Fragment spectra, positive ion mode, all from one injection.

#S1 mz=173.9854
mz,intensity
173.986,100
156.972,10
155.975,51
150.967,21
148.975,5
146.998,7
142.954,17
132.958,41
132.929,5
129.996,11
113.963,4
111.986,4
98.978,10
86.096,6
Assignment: Reads as inorganic or metal-containing ion. Confidence 0.80. RT 55 s.

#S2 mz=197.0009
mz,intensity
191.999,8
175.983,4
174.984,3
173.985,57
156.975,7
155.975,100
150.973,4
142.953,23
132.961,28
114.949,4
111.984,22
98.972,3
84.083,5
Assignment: Reads as inorganic or metal-containing ion. Confidence 0.80. RT 65 s.

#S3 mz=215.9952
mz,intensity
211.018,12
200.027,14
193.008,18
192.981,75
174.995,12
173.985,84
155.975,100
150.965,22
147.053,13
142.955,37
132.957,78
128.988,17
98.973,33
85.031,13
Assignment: Reads as inorganic or metal-containing ion. Confidence 0.80. RT 28 s.

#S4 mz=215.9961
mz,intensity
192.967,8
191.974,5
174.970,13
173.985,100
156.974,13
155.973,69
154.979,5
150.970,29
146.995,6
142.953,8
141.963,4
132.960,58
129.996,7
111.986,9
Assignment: Reads as inorganic or metal-containing ion. Confidence 0.80. RT 58 s.

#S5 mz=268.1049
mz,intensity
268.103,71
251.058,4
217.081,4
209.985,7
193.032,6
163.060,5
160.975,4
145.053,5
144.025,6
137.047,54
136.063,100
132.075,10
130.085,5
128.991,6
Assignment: Mass differences fit C5H8O4 to 136.063. RT 25 s.

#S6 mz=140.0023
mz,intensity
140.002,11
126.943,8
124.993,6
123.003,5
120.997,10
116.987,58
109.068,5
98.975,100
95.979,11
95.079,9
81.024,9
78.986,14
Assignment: Probably not a sample metabolite as such: calcium adduct ion, CaC4H6NO2+. Confidence 0.67. RT 32 s.

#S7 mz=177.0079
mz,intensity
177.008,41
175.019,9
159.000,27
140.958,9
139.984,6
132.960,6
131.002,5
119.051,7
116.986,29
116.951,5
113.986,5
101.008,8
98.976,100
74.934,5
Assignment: Reads as inorganic or metal-containing ion. Confidence 0.80. RT 55 s.

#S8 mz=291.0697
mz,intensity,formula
291.070,58,precursor
252.950,12,
249.056,13,
247.039,10,
224.994,12,
221.033,10,
205.930,9,
203.094,11,
189.008,11,
171.969,10,
160.034,18,
159.056,11,C9H7N2O+ (loss of CH5N2NaO4)
159.029,100,C6H7O5+ (loss of C4H5N4Na)
158.903,9,
Assignment: Likely Inosine, O=c1nc[nH]c2c1ncn2C1OC(CO)C(O)C1O (C10H12N4O5, [M+Na]+). Likely class: Purine nucleosides. This ion alone may not settle the call. Confidence 0.83. RT 64 s.

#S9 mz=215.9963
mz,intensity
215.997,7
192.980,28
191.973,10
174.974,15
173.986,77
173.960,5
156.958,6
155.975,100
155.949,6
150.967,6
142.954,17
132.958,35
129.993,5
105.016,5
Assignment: Reads as inorganic or metal-containing ion. Confidence 0.80. RT 47 s.

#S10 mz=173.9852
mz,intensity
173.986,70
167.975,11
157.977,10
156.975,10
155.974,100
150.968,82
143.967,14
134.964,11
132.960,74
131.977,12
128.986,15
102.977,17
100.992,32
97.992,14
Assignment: Reads as inorganic or metal-containing ion. Confidence 0.80. RT 63 s.

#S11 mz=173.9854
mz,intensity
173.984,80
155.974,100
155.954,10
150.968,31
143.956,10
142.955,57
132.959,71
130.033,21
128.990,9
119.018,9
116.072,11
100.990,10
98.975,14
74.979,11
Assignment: Reads as inorganic or metal-containing ion. Confidence 0.80. RT 41 s.

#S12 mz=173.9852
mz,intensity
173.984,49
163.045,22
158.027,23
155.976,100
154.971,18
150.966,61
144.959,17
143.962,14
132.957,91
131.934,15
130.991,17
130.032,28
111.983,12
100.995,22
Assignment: Reads as inorganic or metal-containing ion. Confidence 0.80. RT 43 s.

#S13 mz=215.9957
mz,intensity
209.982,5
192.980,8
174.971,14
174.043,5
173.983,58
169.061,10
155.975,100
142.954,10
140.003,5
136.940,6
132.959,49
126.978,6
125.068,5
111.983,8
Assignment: Reads as inorganic or metal-containing ion. Confidence 0.80. RT 55 s.

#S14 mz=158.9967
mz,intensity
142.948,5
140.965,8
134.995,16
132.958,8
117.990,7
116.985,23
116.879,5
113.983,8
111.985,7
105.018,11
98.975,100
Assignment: Reads as inorganic or metal-containing ion. Confidence 0.80. RT 27 s.

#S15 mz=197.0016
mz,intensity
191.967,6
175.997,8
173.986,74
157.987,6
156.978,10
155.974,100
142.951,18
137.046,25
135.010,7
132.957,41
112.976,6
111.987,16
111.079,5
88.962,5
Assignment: Reads as inorganic or metal-containing ion. Confidence 0.80. RT 30 s.

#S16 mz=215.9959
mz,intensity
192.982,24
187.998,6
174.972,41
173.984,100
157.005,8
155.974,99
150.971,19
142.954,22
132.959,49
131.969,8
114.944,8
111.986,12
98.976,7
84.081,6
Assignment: Reads as inorganic or metal-containing ion. Confidence 0.80. RT 57 s.

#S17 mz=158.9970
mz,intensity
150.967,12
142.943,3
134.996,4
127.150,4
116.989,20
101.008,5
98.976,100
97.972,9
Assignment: Reads as inorganic or metal-containing ion. Confidence 0.80. RT 26 s.

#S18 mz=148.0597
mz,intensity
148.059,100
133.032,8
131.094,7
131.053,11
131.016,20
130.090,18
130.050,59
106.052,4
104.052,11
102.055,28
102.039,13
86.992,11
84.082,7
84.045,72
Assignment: Mass differences fit H2O to 130.050, CH2O2 to 102.055, CH2O2 + H2O to 84.045. RT 26 s.

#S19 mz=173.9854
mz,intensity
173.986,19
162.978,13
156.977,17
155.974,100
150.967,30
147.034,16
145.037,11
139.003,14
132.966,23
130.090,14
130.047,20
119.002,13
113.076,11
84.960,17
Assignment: Ion formula probably C5H4NO4S+. A better scan would help confirm this. Much of the strong signal is not assigned to this ion. RT 26 s.

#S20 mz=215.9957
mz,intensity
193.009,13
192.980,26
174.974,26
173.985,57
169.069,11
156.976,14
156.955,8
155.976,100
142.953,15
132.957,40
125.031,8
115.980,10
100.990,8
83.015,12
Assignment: Reads as inorganic or metal-containing ion. A better scan would help confirm this. Confidence 0.78. RT 26 s.

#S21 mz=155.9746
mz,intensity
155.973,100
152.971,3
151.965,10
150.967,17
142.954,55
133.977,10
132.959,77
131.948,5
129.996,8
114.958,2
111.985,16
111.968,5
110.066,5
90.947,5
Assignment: Reads as inorganic or metal-containing ion. Confidence 0.80. RT 41 s.

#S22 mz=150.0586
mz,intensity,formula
150.058,100,precursor
135.031,3,
133.032,61,C5H9O2S+ (loss of NH3)
132.962,3,
127.074,2,
116.925,2,
110.011,3,
105.042,3,
104.052,50,C4H10NS+ (loss of CH2O2)
102.963,3,
102.054,14,
87.027,5,C4H7S+ (loss of CH5NO2)
83.007,3,
77.024,2,
Assignment: Ion C5H12NO2S+, likely [M+H]+ of C5H11NO2S; structure open. Likely class: Carboxylic acids and derivatives. A better scan would help confirm this. Confidence 0.87. RT 22 s.
Possible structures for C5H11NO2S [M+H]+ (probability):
- Methionine, CSCCC(N)C(=O)O: 0.35
- something else: 0.65

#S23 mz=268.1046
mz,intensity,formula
268.105,51,precursor
138.049,4,
137.046,100,C5H5N4O+ (loss of C5H9NO3)
136.062,78,C5H6N5+ protonated adenine
Assignment: Likely Adenosine, Nc1ncnc2c1ncn2C1OC(CO)C(O)C1O (C10H13N5O4, [M+H]+). Confidence 0.80. RT 58 s.
Possible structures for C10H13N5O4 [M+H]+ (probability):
- Adenosine, Nc1ncnc2c1ncn2C1OC(CO)C(O)C1O: 0.80
- something else: 0.20

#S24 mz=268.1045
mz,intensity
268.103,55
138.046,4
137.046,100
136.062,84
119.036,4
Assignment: Mass differences fit C5H8O4 to 136.062. RT 56 s.

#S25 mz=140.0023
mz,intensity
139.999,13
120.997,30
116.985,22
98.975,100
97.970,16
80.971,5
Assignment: Reads as inorganic or metal-containing ion. Confidence 0.80. RT 37 s.

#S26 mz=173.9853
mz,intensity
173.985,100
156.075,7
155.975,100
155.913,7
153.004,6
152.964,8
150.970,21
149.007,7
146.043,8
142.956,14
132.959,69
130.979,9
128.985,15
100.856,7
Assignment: Reads as inorganic or metal-containing ion. Confidence 0.80. RT 53 s.

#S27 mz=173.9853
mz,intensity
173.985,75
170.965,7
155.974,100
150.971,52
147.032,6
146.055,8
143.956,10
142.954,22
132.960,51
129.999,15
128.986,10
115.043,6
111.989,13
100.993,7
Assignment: Reads as inorganic or metal-containing ion. Confidence 0.80. RT 48 s.

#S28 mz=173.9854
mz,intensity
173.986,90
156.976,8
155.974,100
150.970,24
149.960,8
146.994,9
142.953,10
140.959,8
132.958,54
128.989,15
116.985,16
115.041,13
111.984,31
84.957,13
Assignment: Reads as inorganic or metal-containing ion. Confidence 0.80. RT 45 s.

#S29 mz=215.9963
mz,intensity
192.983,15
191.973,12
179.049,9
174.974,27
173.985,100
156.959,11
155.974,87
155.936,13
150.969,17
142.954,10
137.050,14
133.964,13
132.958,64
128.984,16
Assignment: Reads as inorganic or metal-containing ion. Confidence 0.80. RT 27 s.

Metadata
Species: Mus musculus
Mass spectrometer: Bruker impact HD (Q-TOF)
Study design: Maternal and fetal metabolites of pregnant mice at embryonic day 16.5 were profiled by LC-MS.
This injection: time: embryonic day 16.5
Dataset: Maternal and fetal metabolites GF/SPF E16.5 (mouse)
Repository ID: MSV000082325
